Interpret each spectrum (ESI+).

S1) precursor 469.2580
Minor [0-10%]: 115.0554 117.0681 129.0564 133.0639 [C9H9O+] 135.0831 201.1127 [C10H17O4+] 279.1286 335.1849 367.1751
Moderate [10-40%]: 263.1242 349.1659 [C19H25O6+] 397.1956
Major [40-100%]: 119.0858 [C9H11+] 469.2589 [C28H37O6+ precursor]
-> Tentative composition C28H37O6+. This scan alone may not settle the call. RT = 84 s

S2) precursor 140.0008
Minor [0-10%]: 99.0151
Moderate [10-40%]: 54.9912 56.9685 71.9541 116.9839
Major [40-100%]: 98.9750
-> Likely inorganic or metal-containing ion. RT = 86 s

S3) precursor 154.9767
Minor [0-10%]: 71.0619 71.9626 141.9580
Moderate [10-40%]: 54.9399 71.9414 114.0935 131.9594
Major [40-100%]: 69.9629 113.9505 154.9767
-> Likely inorganic or metal-containing ion. RT = 86 s

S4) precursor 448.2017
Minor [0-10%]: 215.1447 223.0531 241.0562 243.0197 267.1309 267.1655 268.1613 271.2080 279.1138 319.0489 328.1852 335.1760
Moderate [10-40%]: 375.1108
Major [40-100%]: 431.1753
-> Neutral losses: NH3 to 431.1753. RT = 86 s

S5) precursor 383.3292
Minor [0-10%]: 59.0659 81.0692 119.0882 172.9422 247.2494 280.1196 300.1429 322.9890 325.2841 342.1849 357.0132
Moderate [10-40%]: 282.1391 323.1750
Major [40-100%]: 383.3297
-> Tentative composition C27H43O+. This spectrum alone may not be enough to confirm it. RT = 88 s

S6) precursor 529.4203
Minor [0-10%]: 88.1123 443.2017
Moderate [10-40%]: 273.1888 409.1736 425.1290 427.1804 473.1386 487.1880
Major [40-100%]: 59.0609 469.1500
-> The ion is C29H57N2O6+. Another ion of the same compound would help confirm this. RT = 89 s

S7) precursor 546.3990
Minor [0-10%]: 89.0594 133.0889 247.2049 [C17H27O+] 291.2334 [C19H31O2+] 335.2577 355.2846 [C21H39O4+] 356.2901 384.3144 426.1540 469.2617 529.2402
Moderate [10-40%]: 403.2300
Major [40-100%]: 529.3729 [C29H53O8+ (NH3 lost)] 546.3983 [C29H56NO8+ precursor]
-> Likely formula C29H52O8 ([M+NH4]+, ion C29H56NO8+). This scan alone may not settle the call. RT = 89 s.
Chance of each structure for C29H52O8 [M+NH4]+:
- 28% CCCCCCC(C)(C)c1ccc(OCCOCCOCCOCCOCCOCCOCCO)cc1
- 13% CCCCCCCCCc1ccc(OCCOCCOCCOCCOCCOCCOCCO)cc1
- 4% CCC(C)CCC(CC)c1ccc(OCCOCCOCCOCCOCCOCCOCCO)cc1
- 4% CC(C)CCCCCCc1ccc(OCCOCCOCCOCCOCCOCCOCCO)cc1
- 51% other

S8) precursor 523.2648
Minor [0-10%]: 303.1203 [C15H20NaO5+] 419.1846 506.1923
Moderate [10-40%]: 437.1945 491.2401 [C28H36NaO6+ (CH4O lost)]
Major [40-100%]: 523.2673 [C29H40NaO7+ precursor]
-> Tentative composition C29H40NaO7+. RT = 94 s

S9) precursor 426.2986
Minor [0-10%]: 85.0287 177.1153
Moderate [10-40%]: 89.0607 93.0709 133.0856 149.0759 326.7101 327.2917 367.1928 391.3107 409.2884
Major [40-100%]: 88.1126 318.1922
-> Fragments with one fitting formula: 93.0709 C7H9+, 89.0607 C4H9O2+, 88.1126 C5H14N+, 85.0287 C4H5O2+. RT = 97 s

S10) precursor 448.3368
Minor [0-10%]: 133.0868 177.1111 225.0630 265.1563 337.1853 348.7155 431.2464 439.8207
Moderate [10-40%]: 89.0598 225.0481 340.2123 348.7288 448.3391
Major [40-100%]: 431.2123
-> Fragments with one fitting formula: 133.0868 C6H13O3+, 89.0598 C4H9O2+. RT = 98 s

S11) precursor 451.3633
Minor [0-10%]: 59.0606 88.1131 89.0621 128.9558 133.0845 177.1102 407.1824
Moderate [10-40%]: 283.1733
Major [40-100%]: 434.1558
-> The ion is C24H51O7+. Another ion of the same compound would help confirm this. RT = 103 s

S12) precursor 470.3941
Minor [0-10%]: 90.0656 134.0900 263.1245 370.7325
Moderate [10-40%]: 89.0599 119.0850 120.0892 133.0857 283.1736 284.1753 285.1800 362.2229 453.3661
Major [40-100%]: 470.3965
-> Tentative composition C24H54NO7+. What was isolated is the M+2 isotope of that ion. RT = 104 s

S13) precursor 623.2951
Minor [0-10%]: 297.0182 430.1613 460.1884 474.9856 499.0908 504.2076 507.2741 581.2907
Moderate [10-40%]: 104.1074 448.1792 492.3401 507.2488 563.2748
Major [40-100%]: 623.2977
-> Neutral losses: C2H4O2 to 563.2748. Fragments with one fitting formula: 104.1074 C5H14NO+. Often a marker: 104.1074 (choline); isomers are possible. RT = 117 s

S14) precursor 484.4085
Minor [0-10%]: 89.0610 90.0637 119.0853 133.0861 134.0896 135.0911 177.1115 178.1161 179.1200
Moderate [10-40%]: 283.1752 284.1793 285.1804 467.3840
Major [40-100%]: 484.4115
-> Neutral losses: NH3 to 467.3840. Fragments with one fitting formula: 119.0853 C9H11+, 89.0610 C4H9O2+. Often a marker: 89.0610 (polyethylene glycol unit); isomers are possible. RT = 123 s

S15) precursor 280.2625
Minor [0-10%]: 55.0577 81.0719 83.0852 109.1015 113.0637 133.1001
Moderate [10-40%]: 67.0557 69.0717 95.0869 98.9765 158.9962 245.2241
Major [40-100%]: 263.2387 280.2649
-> Tentative composition C18H34NO+. This scan alone may not settle the call. RT = 127 s

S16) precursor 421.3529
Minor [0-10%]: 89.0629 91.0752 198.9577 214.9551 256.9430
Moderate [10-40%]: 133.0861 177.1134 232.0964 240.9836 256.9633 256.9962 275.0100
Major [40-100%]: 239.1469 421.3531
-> The ion is C23H49O6+. This scan alone may not settle the call. RT = 127 s

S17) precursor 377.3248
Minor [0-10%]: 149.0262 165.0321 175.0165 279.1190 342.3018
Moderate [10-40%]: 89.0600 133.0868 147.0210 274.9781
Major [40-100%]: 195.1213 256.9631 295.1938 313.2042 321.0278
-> Tentative composition C21H45O5+. RT = 132 s

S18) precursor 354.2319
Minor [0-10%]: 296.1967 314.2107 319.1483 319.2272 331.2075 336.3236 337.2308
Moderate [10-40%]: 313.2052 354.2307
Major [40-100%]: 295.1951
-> No annotation. RT = 134 s

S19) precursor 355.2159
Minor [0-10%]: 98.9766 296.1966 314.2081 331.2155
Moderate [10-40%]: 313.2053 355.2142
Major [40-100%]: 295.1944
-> Neutral losses: C2H2O to 313.2053, C2H4O2 to 295.1944. Formula candidates: C17H31N4O2S+ (84% of fragment height). RT = 135 s

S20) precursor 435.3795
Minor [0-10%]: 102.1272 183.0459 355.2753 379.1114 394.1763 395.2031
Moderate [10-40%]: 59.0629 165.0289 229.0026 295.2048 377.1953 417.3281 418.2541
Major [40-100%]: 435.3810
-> The ion is C23H51N2O5+. Another ion of the same compound would help confirm this. RT = 135 s

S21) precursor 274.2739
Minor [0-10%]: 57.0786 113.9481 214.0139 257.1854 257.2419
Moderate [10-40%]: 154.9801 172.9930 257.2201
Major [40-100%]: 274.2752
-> Tentative composition C16H36NO2+. RT = 137 s

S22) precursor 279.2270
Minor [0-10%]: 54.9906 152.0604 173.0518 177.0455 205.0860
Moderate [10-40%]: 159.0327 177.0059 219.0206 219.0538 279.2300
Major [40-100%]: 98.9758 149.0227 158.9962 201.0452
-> Tentative composition C16H32NaO2+. Another ion of the same compound would help confirm this. Much of the strong signal is not assigned to this ion. RT = 137 s

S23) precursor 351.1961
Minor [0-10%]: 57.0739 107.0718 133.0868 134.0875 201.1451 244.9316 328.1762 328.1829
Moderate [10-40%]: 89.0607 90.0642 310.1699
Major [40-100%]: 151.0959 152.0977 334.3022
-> Fragments with one fitting formula: 133.0868 C6H13O3+, 89.0607 C4H9O2+. Often a marker: 89.0607 (polyethylene glycol unit); isomers are possible. RT = 138 s

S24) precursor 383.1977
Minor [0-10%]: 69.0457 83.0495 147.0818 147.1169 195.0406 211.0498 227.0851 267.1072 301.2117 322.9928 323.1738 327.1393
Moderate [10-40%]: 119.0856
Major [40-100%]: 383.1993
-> Fragments with one fitting formula: 147.1169 C11H15+, 119.0856 C9H11+, 69.0457 C3H5N2+. RT = 140 s

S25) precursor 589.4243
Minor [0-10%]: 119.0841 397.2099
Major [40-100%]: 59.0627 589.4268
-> Tentative composition C30H62NaO9+. Another ion of the same compound would help confirm this. RT = 144 s

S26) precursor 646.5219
Minor [0-10%]: 139.1120 149.0219 259.1900 [C14H27O4+] 391.2834 629.1392
Moderate [10-40%]: 185.1171 [C10H17O3+] 241.1780
Major [40-100%]: 315.2530 [C18H35O4+] 332.2787 [C18H38NO4+]
-> Tentatively Dibutyl sebacate, CCCCOC(=O)CCCCCCCCC(=O)OCCCC or a related isomer (C18H34O4, [2M+NH4]+). Another ion of the same compound would help confirm this. RT = 146 s

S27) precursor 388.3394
Minor [0-10%]: 55.0562 57.0730 71.0871 83.0495 89.0652 371.2278 388.3438 [C22H46NO4+ precursor]
Moderate [10-40%]: 101.0601 [C5H9O2+] 111.0457 147.0655 [C6H11O4+] 241.1824 259.1903 [C14H27O4+]
Major [40-100%]: 129.0542 [C6H9O3+] 371.3163 [C22H43O4+ (NH3 lost)]
-> Likely Di(2-ethylhexyl) adipate, CCCCC(CC)COC(=O)CCCCC(=O)OCC(CC)CCCC or a close isomer (C22H42O4, [M+NH4]+). RT = 155 s.
Chance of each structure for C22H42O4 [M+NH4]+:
- 42% Di(2-ethylhexyl) adipate, CCCCC(CC)COC(=O)CCCCC(=O)OCC(CC)CCCC
- 7% Dioctyl adipate, CCCCCCCCOC(=O)CCCCC(=O)OCCCCCCCC
- 51% other

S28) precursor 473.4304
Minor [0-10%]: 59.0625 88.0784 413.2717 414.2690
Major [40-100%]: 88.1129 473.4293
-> Fragments with one fitting formula: 88.1129 C5H14N+. Formula candidates: C27H57N2O4+ (53% of fragment height). RT = 181 s

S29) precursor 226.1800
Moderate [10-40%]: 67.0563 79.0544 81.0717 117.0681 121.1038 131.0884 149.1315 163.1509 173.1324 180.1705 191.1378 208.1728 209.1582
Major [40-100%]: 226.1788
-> The ion is C13H24NO2+. This scan alone may not settle the call. RT = 183 s

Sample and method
Organism or sample type: Homo sapiens
Study design: Human vitreous was collected during surgery from patients with different eye diseases and profiled for amino acids and lipids. The design compares diagnosis groups: epiretinal membrane, proliferative diabetic retinopathy and retinal detachment. No treatments were applied.
Material: vitreous body
Method: positive mode
Clinical group: proliferative diabetic retinopathy
Data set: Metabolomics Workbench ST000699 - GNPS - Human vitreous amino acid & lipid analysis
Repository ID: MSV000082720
